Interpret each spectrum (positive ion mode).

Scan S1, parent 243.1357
strong (>30%): 243.136 [precursor]
medium (5-30%): 81.071 [C6H9+] 159.080 [C11H11O+] 185.133 [C14H17+] 95.086 [C7H11+] 187.148 187.111 [C13H15O+] 133.102 157.102 [C12H13+] 109.101 [C8H13+] 57.071 [C4H9+] 69.070 [C5H9+] 171.118 [C13H15+] 187.873 161.096 [C11H13O+] 121.102 145.101 [C11H13+] 147.116 201.126 71.086 [C5H11+] 187.075 185.096 119.086 [C9H11+]
weak (<5%): 149.060 [C9H9O2+] 197.132
What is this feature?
[M+Na]+ of C14H20O2; best candidate, uncertain: 2,6-Di-tert-butyl-1,4-benzoquinone, CC(C)(C)C1=CC(=O)C=C(C(C)(C)C)C1=O. Another ion of the same compound would help confirm this. tR 8.8 min.

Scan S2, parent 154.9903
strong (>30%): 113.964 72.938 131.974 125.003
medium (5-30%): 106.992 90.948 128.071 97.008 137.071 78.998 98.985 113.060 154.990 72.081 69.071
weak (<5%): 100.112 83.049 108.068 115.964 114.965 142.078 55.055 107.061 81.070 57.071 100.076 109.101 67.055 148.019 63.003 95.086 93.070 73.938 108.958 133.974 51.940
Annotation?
Likely iron adduct ion: FeC4H7N2O+. tR 8.8 min.

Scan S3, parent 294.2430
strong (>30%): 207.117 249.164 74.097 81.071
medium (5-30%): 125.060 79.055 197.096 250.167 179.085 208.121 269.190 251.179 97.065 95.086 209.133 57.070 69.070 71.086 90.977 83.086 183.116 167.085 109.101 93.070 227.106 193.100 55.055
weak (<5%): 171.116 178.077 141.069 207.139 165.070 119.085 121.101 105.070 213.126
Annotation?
Ion formula C18H32NO2+; adduct and structure open. This scan alone may not settle the call. Some main peaks are unassigned, so the spectrum may be mixed. tR 8.8 min.

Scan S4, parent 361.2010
strong (>30%): 133.101 181.086 [C10H13O3+] 74.097 107.086 [C8H11+] 301.179 [C19H25O3+] 179.070 [C10H11O3+]
medium (5-30%): 121.102 135.081 [C9H11O+] 217.801 285.185 [C19H25O2+] 135.117 [C10H15+] 165.127 [C11H17O+] 93.070 [C7H9+] 105.070 [C8H9+] 134.105 173.132 [C13H17+] 90.977 95.086 [C7H11+] 303.194 81.070 [C6H9+] 109.102 [C8H13+] 119.086 [C9H11+] 175.112 [C12H15O+] 99.081 [C6H11O+] 283.169 [C19H23O2+] 241.158 163.075 [C10H11O2+] 147.117 [C11H15+] 145.101 [C11H13+] 219.102 [C13H15O3+] 161.096 [C11H13O+] 302.184 159.117 [C12H15+] 57.071 [C4H9+] 195.102 [C11H15O3+] 193.123 [C12H17O2+]
What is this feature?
C21H29O5+; most likely C21H28O5 as [M+H]+. No structure assigned. tR 8.9 min.

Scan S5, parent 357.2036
strong (>30%): 357.204 [precursor] 74.097 321.182
medium (5-30%): 83.086 [C6H11+] 221.137 149.059 [C9H9O2+] 107.086 [C8H11+] 339.193 277.193 299.164 95.086 [C7H11+] 57.071 [C4H9+] 109.101 [C8H13+] 121.101 119.086 [C9H11+] 331.191 81.070 [C6H9+] 231.138 [C15H19O2+] 273.184 147.117 [C11H15+] 69.070 [C5H9+] 313.215 [C19H30NaO2+] 105.070 [C8H9+] 299.201 [C20H27O2+] 295.203 [C19H28NaO+] 271.169 [C18H23O2+] 67.055 [C5H7+] 217.121 [C12H18NaO2+] 189.128 [C13H17O+] 253.194 157.102 [C12H13+] 163.074 [C8H12NaO2+] 203.142 [C12H20NaO+] 177.128 [C12H17O+] 211.146 131.086 [C10H11+]
Best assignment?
Best ion formula, uncertain: C20H30NaO4+. tR 8.9 min.

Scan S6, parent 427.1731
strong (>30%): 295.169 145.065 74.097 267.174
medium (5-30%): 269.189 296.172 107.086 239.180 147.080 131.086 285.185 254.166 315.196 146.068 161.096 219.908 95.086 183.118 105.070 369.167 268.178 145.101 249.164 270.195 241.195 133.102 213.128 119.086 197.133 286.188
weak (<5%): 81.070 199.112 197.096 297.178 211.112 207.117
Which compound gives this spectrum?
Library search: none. No confident formula. Low-mass fragments fit 147.080 C10H11O+, 145.101 C11H13+, 145.065 C10H9O+, 131.086 C10H11+, 119.086 C9H11+, 107.086 C8H11+, 105.070 C8H9+, 95.086 C7H11+, 74.097 C4H12N+. tR 8.9 min.

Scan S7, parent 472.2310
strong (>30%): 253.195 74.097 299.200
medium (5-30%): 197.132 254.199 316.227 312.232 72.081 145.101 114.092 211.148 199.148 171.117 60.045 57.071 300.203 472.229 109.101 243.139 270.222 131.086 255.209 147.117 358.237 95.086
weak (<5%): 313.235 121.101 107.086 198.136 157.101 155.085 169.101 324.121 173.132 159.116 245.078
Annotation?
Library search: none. No confident formula. Low-mass fragments fit 171.117 C13H15+, 147.117 C11H15+, 145.101 C11H13+, 131.086 C10H11+, 114.092 C6H12NO+, 109.101 C8H13+, 95.086 C7H11+, 74.097 C4H12N+, 72.081 C4H10N+. tR 8.9 min.

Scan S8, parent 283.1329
strong (>30%): 229.122 95.086 [C7H11+] 225.164 163.076 [C10H11O2+] 109.101 [C8H13+] 243.175 81.071 [C6H9+] 121.102 119.086 [C9H11+] 267.175 93.070 [C7H9+] 133.101 107.086 [C8H11+] 183.116 [C14H15+] 67.055 [C5H7+] 169.101 [C13H13+] 131.085 [C10H11+] 91.018 225.127 105.070 [C8H9+] 143.086 [C11H11+] 223.148 177.091 [C11H13O2+] 185.133 [C14H17+] 197.132 239.179 147.116 [C11H15+] 69.070 [C5H9+] 173.132 55.055 [C4H7+] 195.117 [C15H15+] 157.101 241.122 187.111
medium (5-30%): 159.117 [C12H15+] 283.132 [precursor]
What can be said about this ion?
Best ion formula, uncertain: C18H19O3+. tR 8.9 min.

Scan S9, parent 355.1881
strong (>30%): 74.097 95.086 [C7H11+] 227.143 [C16H19O+] 213.127 [C15H17O+] 269.190 [C19H25O+] 191.143 [C13H19O+]
medium (5-30%): 355.187 [precursor] 109.102 [C8H13+] 57.071 [C4H9+] 81.071 [C6H9+] 90.977 173.096 [C12H13O+] 311.239 149.096 [C10H13O+] 140.108 69.071 [C5H9+] 107.086 [C8H11+] 105.070 [C8H9+] 121.102 223.872 297.185 [C20H25O2+] 255.174 123.117 [C9H15+] 171.118 [C13H15+] 299.199 [C18H28NaO2+] 83.086 [C6H11+] 171.080 133.101 255.139 [C17H19O2+] 296.257 163.112 [C11H15O+] 339.192 251.179 109.065 [C7H9O+] 68.946 91.058
Which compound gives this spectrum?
Best ion formula, uncertain: C20H28NaO4+. tR 8.9 min.
Ranked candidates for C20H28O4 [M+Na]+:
Horminone, CC(C)C1=C(O)C2=C(C(=O)C1=O)C1(C)CCCC(C)(C)C1CC2O 0.13
not listed 0.87

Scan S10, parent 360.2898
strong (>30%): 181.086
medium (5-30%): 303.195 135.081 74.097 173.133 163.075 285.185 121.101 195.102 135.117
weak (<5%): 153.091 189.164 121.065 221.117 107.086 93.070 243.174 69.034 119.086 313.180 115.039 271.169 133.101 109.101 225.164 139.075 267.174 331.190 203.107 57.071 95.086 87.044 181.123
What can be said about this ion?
Best ion formula, uncertain: C23H38NO2+. This scan alone may not settle the call. Some main peaks are unassigned, so the spectrum may be mixed. tR 8.9 min.

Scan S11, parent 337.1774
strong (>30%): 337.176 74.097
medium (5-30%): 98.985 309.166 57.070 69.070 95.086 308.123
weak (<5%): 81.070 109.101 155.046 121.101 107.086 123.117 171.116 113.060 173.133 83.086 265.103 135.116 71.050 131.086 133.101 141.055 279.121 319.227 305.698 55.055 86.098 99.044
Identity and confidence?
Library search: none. No confident formula. Low-mass fragments fit 173.133 C13H17+, 141.055 C7H9O3+, 131.086 C10H11+, 123.117 C9H15+, 113.060 C6H9O2+, 109.101 C8H13+, 107.086 C8H11+, 95.086 C7H11+, 83.086 C6H11+, 81.070 C6H9+, 74.097 C4H12N+, 71.050 C4H7O+, 69.070 C5H9+, 57.070 C4H9+. tR 8.9 min.

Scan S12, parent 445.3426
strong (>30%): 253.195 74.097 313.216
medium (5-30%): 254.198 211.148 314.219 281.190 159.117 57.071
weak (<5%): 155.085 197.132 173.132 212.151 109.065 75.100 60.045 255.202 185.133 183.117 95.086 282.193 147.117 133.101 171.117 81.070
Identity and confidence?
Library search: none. No confident formula. Low-mass fragments fit 159.117 C12H15+, 74.097 C4H12N+. tR 9.0 min.

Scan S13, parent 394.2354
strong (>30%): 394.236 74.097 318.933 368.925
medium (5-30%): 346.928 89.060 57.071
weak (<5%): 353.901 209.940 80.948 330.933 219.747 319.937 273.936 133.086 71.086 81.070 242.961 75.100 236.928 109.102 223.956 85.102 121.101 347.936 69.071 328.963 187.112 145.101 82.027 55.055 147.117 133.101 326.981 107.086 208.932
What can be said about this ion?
Best ion formula, uncertain: C23H33NNaO3+. Another ion of the same compound would help confirm this. tR 9.0 min.

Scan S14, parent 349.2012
strong (>30%): 167.070 [C9H11O3+] 147.117 [C11H15+] 74.097 133.101 120.057 [C8H8O+•] 289.216 121.101 95.086 [C7H11+]
medium (5-30%): 81.070 [C6H9+] 173.132 [C13H17+] 119.086 [C9H11+] 219.031 271.204 107.086 [C8H11+] 109.102 [C8H13+] 135.117 [C10H15+] 125.060 [C7H9O2+] 97.102 [C7H13+] 161.133 [C12H17+] 69.071 [C5H9+] 159.117 [C12H15+] 289.178 93.070 [C7H9+] 105.070 [C8H9+] 57.071 [C4H9+] 163.148 [C12H19+] 123.117 [C9H15+] 83.086 [C6H11+] 168.074 149.132 [C11H17+] 135.081 [C9H11O+] 145.101 [C11H13+] 97.065 [C6H9O+] 149.060 [C9H9O2+] 207.138 [C13H19O2+] 123.080 [C8H11O+]
Which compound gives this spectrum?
C20H29O5+; most likely C20H28O5 as [M+H]+. No structure assigned. tR 9.0 min.

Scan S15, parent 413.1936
strong (>30%): 74.097 211.148 [C16H19+]
medium (5-30%): 253.194 299.200 [C18H28NaO2+] 203.107 [C13H15O2+] 155.086 [C12H11+] 121.101 81.070 [C6H9+] 95.086 [C7H11+] 197.133 [C15H17+] 109.102 [C8H13+] 133.101 107.086 [C8H11+] 147.117 [C11H15+] 105.070 [C8H9+] 57.071 [C4H9+] 212.151 123.117 [C9H15+] 69.070 [C5H9+] 245.079 [C12H14NaO4+] 159.117 [C12H15+] 147.081 [C10H11O+] 119.086 [C9H11+] 131.086 [C10H11+] 179.034 [C9H7O4+] 254.200 183.116 [C14H15+] 193.122 [C12H17O2+] 257.154 [C17H21O2+] 157.101 [C12H13+] 83.086 [C6H11+] 169.101 [C13H13+] 173.133 [C13H17+] 55.055 [C4H7+] 171.116 [C13H15+] 93.070 [C7H9+]
Identity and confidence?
C22H30NaO6+; most likely C22H30O6 as [M+Na]+. No structure assigned. This scan alone may not settle the call. tR 9.0 min.

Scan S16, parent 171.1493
strong (>30%): 72.045 [C3H6NO+] 89.071 [C3H9N2O+] 171.149 [precursor] 57.034 [C3H5O+] 131.086
medium (5-30%): 132.081 150.014 146.081 83.086 [C6H11+] 122.019 149.940 145.101 55.055 [C4H7+] 159.105 118.065 131.930 90.904 143.085 156.093 158.109 105.055 129.070 145.088 132.066 100.113 [C6H14N+] 87.044 119.085 117.070 57.070 [C4H9+]
weak (<5%): 86.060 [C4H8NO+] 132.004 144.081 148.978 88.953 144.092 73.048
Best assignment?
C9H19N2O+; most likely C9H18N2O as [M+H]+. No structure assigned. tR 9.0 min.

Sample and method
Source given for the study: environmental samples
Instrument: Q Exactive HF
Preparation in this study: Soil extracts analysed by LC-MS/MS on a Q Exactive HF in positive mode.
Setting: forest
Method: positive mode LC-MS/MS, Q Exactive HF
Material: forest soil
Dataset: Tuebingen Forest Soil Meta-Metabolome
